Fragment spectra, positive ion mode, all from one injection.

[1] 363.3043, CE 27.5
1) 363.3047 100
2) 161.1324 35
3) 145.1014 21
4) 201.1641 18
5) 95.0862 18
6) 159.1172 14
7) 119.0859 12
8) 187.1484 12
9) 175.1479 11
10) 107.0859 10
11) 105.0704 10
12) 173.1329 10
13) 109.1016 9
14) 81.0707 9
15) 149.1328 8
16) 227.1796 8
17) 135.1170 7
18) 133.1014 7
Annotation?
Tentative formulas, best first: C27H39+ 0.88. Under C27H39+: fragment formulas: 227.1796 C17H23+, 201.1641 C15H21+, 187.1484 C14H19+, 175.1479 C13H19+, 173.1329 C13H17+, 161.1324 C12H17+, 159.1172 C12H15+, 149.1328 C11H17+, 145.1014 C11H13+, 135.1170 C10H15+, 133.1014 C10H13+, 119.0859 C9H11+, 109.1016 C8H13+, 107.0859 C8H11+, 105.0704 C8H9+, 95.0862 C7H11+, 81.0707 C6H9+.

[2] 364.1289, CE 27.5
1) 364.1291 100 = C20H18N3O4+ (precursor)
2) 348.0978 43 = C19H14N3O4+ loss of CH4
3) 349.1059 9 = C19H15N3O4+•
4) 320.1026 8 = C18H14N3O3+ loss of C2H4O
5) 136.0618 2
6) 319.0944 2
Identity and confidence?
Ion formula probably C20H18N3O4+. Estimated probability 0.73.

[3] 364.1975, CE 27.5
1) 136.0619 100 = C5H6N5+
2) 364.1968 47 = C17H26N5O4+ (precursor)
3) 120.0811 15 = C8H10N+
4) 72.0815 7 = C4H10N+
5) 247.1445 5 = C14H19N2O2+
6) 219.1492 4 = C13H19N2O+
Best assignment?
Likely formula C17H25N5O4 ([M+H]+, ion C17H26N5O4+). Estimated probability 0.85.

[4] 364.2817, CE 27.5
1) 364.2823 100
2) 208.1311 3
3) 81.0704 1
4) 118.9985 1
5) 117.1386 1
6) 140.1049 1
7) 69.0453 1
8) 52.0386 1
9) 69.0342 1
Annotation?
Small ions: 117.1386 C6H17N2+, 81.0704 C6H9+, 69.0453 C3H5N2+.

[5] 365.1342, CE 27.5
1) 365.1350 100 = C17H21N2O7+ (precursor)
2) 305.1133 62 = C15H17N2O5+ loss of C2H4O2
3) 245.0924 46 = C13H13N2O3+
4) 263.1027 29 = C13H15N2O4+
5) 287.1029 25 = C15H15N2O4+ loss of C2H6O3
6) 259.1084 14 = C14H15N2O3+
7) 323.1243 10 = C15H19N2O6+ loss of C2H2O
8) 291.0974 8 = C14H15N2O5+ loss of C3H6O2
9) 333.1092 7 = C16H17N2O6+ loss of CH4O
10) 217.0988 7
11) 241.0978 6 = C14H13N2O2+
12) 203.0816 6 = C11H11N2O2+
13) 242.0812 5 = C14H12NO3+
14) 166.0499 4 = C8H8NO3+
15) 269.0917 4 = C15H13N2O3+ loss of C2H8O4
16) 227.0820 3 = C13H11N2O2+
17) 315.0977 3 = C16H15N2O5+ loss of CH6O2
Best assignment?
Likely formula C17H20N2O7 ([M+H]+, ion C17H21N2O7+). Estimated probability 0.86.

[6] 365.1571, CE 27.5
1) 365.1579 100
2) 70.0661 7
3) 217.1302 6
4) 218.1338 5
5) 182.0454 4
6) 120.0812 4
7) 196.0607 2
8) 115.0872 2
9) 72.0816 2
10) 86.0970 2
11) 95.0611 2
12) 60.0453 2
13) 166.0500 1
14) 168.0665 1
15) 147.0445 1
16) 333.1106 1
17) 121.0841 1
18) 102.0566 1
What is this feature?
Small ions: 120.0812 C8H10N+, 115.0872 C5H11N2O+, 95.0611 C5H7N2+, 86.0970 C5H12N+.

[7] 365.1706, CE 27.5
1) 194.0813 100 = C10H12NO3+
2) 212.0917 70 = C10H14NO4+
3) 152.0707 34 = C8H10NO2+
4) 255.1128 22 = C15H15N2O2+
5) 166.0864 8 = C9H12NO2+
6) 301.1185 6 = C16H17N2O4+ loss of C2H8O2
7) 241.0974 5
8) 227.1175 4
9) 283.1082 4
Annotation?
Ion formula probably C18H25N2O6+. Estimated probability 0.84.

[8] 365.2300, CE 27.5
1) 365.2292 100 = C19H34NaO5+ (precursor)
2) 81.0707 1 = C6H9+
3) 107.0859 1 = C8H11+
4) 291.1956 1 = C18H27O3+ loss of CH7NaO2
5) 121.1014 1 = C9H13+
6) 273.1817 1
7) 320.3637 1
8) 93.0705 1 = C7H9+
9) 79.0548 1 = C6H7+
10) 231.0661 1
11) 264.3275 1
12) 78.0759 1
What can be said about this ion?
Ion formula probably C19H34NaO5+. Estimated probability 0.52.

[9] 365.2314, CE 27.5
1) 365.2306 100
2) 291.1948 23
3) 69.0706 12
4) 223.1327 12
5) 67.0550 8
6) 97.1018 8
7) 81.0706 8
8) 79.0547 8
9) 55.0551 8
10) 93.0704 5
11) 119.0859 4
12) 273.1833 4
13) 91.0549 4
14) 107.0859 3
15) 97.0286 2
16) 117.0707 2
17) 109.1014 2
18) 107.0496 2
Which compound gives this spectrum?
Small ions: 119.0859 C9H11+, 109.1014 C8H13+, 107.0859 C8H11+, 107.0496 C7H7O+, 97.1018 C7H13+, 97.0286 C5H5O2+, 93.0704 C7H9+, 91.0549 C7H7+, 81.0706 C6H9+, 79.0547 C6H7+.

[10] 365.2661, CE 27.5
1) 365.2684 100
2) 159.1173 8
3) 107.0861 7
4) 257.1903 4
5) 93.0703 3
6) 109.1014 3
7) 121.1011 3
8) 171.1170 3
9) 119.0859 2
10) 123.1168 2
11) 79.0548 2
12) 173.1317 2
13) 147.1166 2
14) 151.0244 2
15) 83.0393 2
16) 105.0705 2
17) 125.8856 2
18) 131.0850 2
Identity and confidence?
Tentative formulas, best first: C20H38NaO4+ 0.18. Small ions: 159.1173 C12H15+, 147.1166 C11H15+, 123.1168 C9H15+, 121.1011 C9H13+, 119.0859 C9H11+, 109.1014 C8H13+, 107.0861 C8H11+, 105.0705 C8H9+, 93.0703 C7H9+, 79.0548 C6H7+.

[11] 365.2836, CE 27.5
1) 365.2834 100 = C26H37O+ (precursor)
2) 211.1481 15 = C16H19+
3) 347.2726 5
4) 225.1638 5 = C17H21+
5) 107.0859 4 = C8H11+
6) 95.0861 4 = C7H11+
7) 93.0706 3 = C7H9+
8) 105.0701 3 = C8H9+
9) 109.1016 3 = C8H13+
10) 350.2600 3 = C25H34O+•
11) 119.0857 3 = C9H11+
12) 121.1013 3 = C9H13+
13) 159.1168 3 = C12H15+
14) 81.0704 3 = C6H9+
15) 147.1172 3 = C11H15+
16) 145.1013 3 = C11H13+
17) 213.1630 2
18) 133.1013 2 = C10H13+
Best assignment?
Ion formula probably C26H37O+. Estimated probability 0.84.

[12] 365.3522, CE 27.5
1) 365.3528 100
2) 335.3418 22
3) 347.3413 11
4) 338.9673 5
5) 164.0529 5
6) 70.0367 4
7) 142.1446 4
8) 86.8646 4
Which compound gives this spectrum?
Ion formula probably C23H45N2O+.

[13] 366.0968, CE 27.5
1) 366.0973 100 = C20H16NO6+ (precursor)
2) 322.0713 9 = C18H12NO5+ loss of C2H4O
3) 336.0506 7 = C18H10NO6+ loss of C2H6
4) 351.0737 5 = C19H13NO6+•
5) 338.1025 4 = C19H16NO5+ loss of CO
6) 335.0784 4 = C19H13NO5+•
7) 308.0558 3 = C17H10NO5+ loss of C3H6O
8) 350.0678 2 = C19H12NO6+ loss of CH4
9) 294.0772 1 = C17H12NO4+ loss of C3H4O2
10) 305.0686 1 = C18H11NO4+•
11) 149.0238 1 = C8H5O3+
12) 291.0662 1 = C18H11O4+ loss of C2H5NO2
13) 306.0772 1 = C18H12NO4+ loss of C2H4O2
14) 320.0574 1
15) 323.0812 1
16) 334.0722 1 = C19H12NO5+ loss of CH4O
17) 81.0705 1 = C6H9+
18) 95.0861 1
Best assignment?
Likely formula C20H15NO6 ([M+H]+, ion C20H16NO6+). Estimated probability 0.86.

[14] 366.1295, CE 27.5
1) 207.0765 100 = C10H11N2O3+
2) 366.1295 77 = C16H20N3O7+ (precursor)
3) 323.1235 25 = C15H19N2O6+ loss of HNCO
4) 163.0865 16 = C9H11N2O+
5) 145.0761 10 = C9H9N2+
6) 279.1343 7 = C14H19N2O4+ loss of C2HNO3
7) 69.0343 7 = C4H5O+
8) 232.0713 7 = C11H10N3O3+
9) 189.0659 7 = C10H9N2O2+
10) 305.1126 5 = C15H17N2O5+ loss of CH3NO2
11) 175.0865 4 = C10H11N2O+
12) 99.0446 4
13) 133.0760 3
Identity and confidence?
Likely formula C16H19N3O7 ([M+H]+, ion C16H20N3O7+). Estimated probability 0.80.

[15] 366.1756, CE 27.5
1) 110.0717 100
2) 85.0291 82 = C4H5O2+
3) 127.0392 67 = C6H7O3+
4) 105.0187 61 = C3H5O4+
5) 156.0768 42
6) 87.0083 32 = C3H3O3+
7) 145.0497 28 = C6H9O4+
8) 97.0289 27 = C5H5O2+
9) 231.0494 25
10) 69.0343 25 = C4H5O+
11) 109.0288 24 = C6H5O2+
12) 249.0601 16 = C9H13O8+
13) 99.0446 14 = C5H7O2+
14) 159.0287 14 = C6H7O5+
15) 81.0343 12 = C5H5O+
16) 313.1266 7
17) 295.1175 7 = C15H19O6+ loss of H9NO3
18) 73.0291 6 = C3H5O2+
Annotation?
Ion formula C15H28NO9+; adduct and structure open. Estimated probability 1.00.

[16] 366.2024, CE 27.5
1) 120.0810 100 = C8H10N+
2) 72.0816 40 = C4H10N+
3) 219.1493 23 = C13H19N2O+
4) 247.1440 22 = C14H19N2O2+
5) 86.0971 10 = C5H12N+
6) 348.1917 6 = C18H26N3O4+ loss of H2O
7) 102.0554 5 = C4H8NO2+
8) 201.0872 4 = C8H13N2O4+
9) 366.2045 4 = C18H28N3O5+ (precursor)
10) 166.0863 4
11) 155.0812 4
Which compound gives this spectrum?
Tentatively Val-Phe-Thr, CC(C)C(N)C(=O)NC(Cc1ccccc1)C(=O)NC(C(=O)O)C(C)O or a related isomer (C18H27N3O5, [M+H]+). Estimated probability 0.67.
Possible structures for C18H27N3O5 [M+H]+ (probability): 67% Val-Phe-Thr, CC(C)C(N)C(=O)NC(Cc1ccccc1)C(=O)NC(C(=O)O)C(C)O | 33% other

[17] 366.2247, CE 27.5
1) 366.2252 100 = C18H33NNaO5+ (precursor)
2) 210.1100 51 = C9H17NNaO3+
3) 306.2422 5
Best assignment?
Ion formula probably C18H33NNaO5+. Estimated probability 0.66.

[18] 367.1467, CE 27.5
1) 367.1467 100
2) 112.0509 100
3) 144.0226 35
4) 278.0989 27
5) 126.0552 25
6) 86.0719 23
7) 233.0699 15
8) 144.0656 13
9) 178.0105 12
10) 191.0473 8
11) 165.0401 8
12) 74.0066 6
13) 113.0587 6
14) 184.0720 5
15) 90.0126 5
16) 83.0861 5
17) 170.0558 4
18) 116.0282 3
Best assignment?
Tentative formulas, best first: C13H27N4O4S2+ 0.22. Small ions: 144.0656 C6H10NO3+, 126.0552 C6H8NO2+, 112.0509 C4H6N3O+.

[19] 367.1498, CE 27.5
1) 349.1400 100 = C17H21N2O6+ loss of H2O
2) 188.0707 89 = C11H10NO2+
3) 229.0972 82 = C13H13N2O2+
4) 146.0602 63 = C9H8NO+
5) 120.0811 38 = C8H10N+
6) 156.0810 37 = C11H10N+
7) 144.0811 33 = C10H10N+
8) 130.0654 33 = C9H8N+
9) 367.1504 27 = C17H23N2O7+ (precursor)
10) 331.1295 22 = C17H19N2O5+ loss of 2 H2O
11) 183.0923 22 = C12H11N2+
12) 168.0810 21 = C12H10N+
13) 332.1139 20 = C17H18NO6+ loss of H2O + NH3
14) 258.1117 18
15) 132.0810 17 = C9H10N+
16) 276.1231 16 = C15H18NO4+ loss of C2H5NO3
17) 121.0846 16
18) 170.0599 13 = C11H8NO+
Which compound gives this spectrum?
Likely 1-beta-D-Glucopyranosyl-L-tryptophan, NC(Cc1cn(C2OC(CO)C(O)C(O)C2O)c2ccccc12)C(=O)O or a close isomer (C17H22N2O7, [M+H]+). Estimated probability 0.84.
Possible structures for C17H22N2O7 [M+H]+ (probability): 30% Tryptophan 2-C-mannoside, NC(Cc1c(C2OC(CO)C(O)C(O)C2O)[nH]c2ccccc12)C(=O)O | 22% 1-beta-D-Glucopyranosyl-L-tryptophan, NC(Cc1cn(C2OC(CO)C(O)C(O)C2O)c2ccccc12)C(=O)O | 3% O=C(O)C1Cc2c([nH]c3ccccc23)C(C(O)C(O)C(O)C(O)CO)N1 | 45% other

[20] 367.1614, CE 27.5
1) 367.1602 100 = C16H23N4O6+ (precursor)
2) 191.0815 74 = C10H11N2O2+
3) 190.0975 59 = C10H12N3O+
4) 306.1449 19 = C15H20N3O4+ loss of CH3NO2
5) 289.1182 15 = C15H17N2O4+ loss of CH6N2O2
6) 69.0343 13 = C4H5O+
7) 324.1549 10 = C15H22N3O5+ loss of HNCO
8) 112.0509 9 = C4H6N3O+
9) 271.1072 8 = C15H15N2O3+ loss of CH8N2O3
10) 147.0919 8 = C9H11N2+
11) 159.0919 8 = C10H11N2+
12) 99.0447 7 = C5H7O2+
13) 307.1293 6 = C15H19N2O5+ loss of CH4N2O
14) 71.0500 5 = C4H7O+
15) 133.0283 5 = C8H5O2+
16) 81.0344 5 = C5H5O+
17) 243.1124 5 = C14H15N2O2+
18) 144.0227 4
Best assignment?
Likely formula C16H22N4O6 ([M+H]+, ion C16H23N4O6+). Estimated probability 0.73.

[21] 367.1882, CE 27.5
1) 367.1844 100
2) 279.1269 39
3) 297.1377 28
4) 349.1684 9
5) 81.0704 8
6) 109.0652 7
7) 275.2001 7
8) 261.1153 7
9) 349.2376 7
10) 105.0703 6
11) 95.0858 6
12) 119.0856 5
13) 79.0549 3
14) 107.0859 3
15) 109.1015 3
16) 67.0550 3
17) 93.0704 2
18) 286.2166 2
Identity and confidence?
Small ions: 119.0856 C9H11+, 109.1015 C8H13+, 109.0652 C7H9O+, 107.0859 C8H11+, 105.0703 C8H9+, 95.0858 C7H11+, 93.0704 C7H9+, 81.0704 C6H9+, 79.0549 C6H7+.

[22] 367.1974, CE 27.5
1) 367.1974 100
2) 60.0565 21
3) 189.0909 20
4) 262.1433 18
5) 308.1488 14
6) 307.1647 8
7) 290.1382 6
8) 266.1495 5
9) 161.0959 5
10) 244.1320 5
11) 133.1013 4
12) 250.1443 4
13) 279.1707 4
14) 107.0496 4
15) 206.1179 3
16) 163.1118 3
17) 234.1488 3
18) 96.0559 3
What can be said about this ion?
Tentative formulas, best first: C17H27N4O5+ 0.34. Small ions: 163.1118 C11H15O+, 133.1013 C10H13+, 107.0496 C7H7O+, 96.0559 C4H6N3+.

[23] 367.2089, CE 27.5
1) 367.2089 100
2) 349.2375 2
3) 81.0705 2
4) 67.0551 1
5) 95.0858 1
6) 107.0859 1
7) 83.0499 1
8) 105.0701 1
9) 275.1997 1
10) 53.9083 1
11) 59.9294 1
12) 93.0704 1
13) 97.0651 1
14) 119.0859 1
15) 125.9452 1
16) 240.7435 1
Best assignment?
Small ions: 119.0859 C9H11+, 107.0859 C8H11+, 105.0701 C8H9+, 97.0651 C6H9O+, 95.0858 C7H11+, 93.0704 C7H9+, 83.0499 C5H7O+, 81.0705 C6H9+.

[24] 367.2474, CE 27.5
1) 367.2475 100 = C21H35O5+ (precursor)
2) 293.2102 61
3) 71.0863 46 = C5H11+
4) 97.1018 27 = C7H13+
5) 275.2016 26 = C18H27O2+ loss of C3H8O3
6) 81.0706 22 = C6H9+
7) 67.0550 21 = C5H7+
8) 79.0551 20 = C6H7+
9) 99.0808 18 = C6H11O+
10) 55.0551 16 = C4H7+
11) 91.0548 14 = C7H7+
12) 93.0706 14 = C7H9+
13) 107.0862 14 = C8H11+
14) 57.0343 13 = C3H5O+
15) 95.0861 13 = C7H11+
16) 83.0859 7 = C6H11+
17) 109.1016 6 = C8H13+
18) 189.1125 5 = C9H17O4+
What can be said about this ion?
Ion formula C21H35O5+; adduct and structure open. Estimated probability 0.96.

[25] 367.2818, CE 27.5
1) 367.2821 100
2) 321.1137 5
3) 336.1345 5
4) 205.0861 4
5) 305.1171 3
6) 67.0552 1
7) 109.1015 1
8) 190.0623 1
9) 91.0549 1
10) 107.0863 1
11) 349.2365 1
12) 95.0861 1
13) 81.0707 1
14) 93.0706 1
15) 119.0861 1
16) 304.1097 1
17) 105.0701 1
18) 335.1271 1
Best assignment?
Small ions: 119.0861 C9H11+, 109.1015 C8H13+, 107.0863 C8H11+, 105.0701 C8H9+, 95.0861 C7H11+, 93.0706 C7H9+, 91.0549 C7H7+.

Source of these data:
Species named by the depositors: Astragalus membranaceus
MS platform: Q Exactive
Title: Reference metabolome of Astragalus membranaceus, several tissues, redundant spectra removed
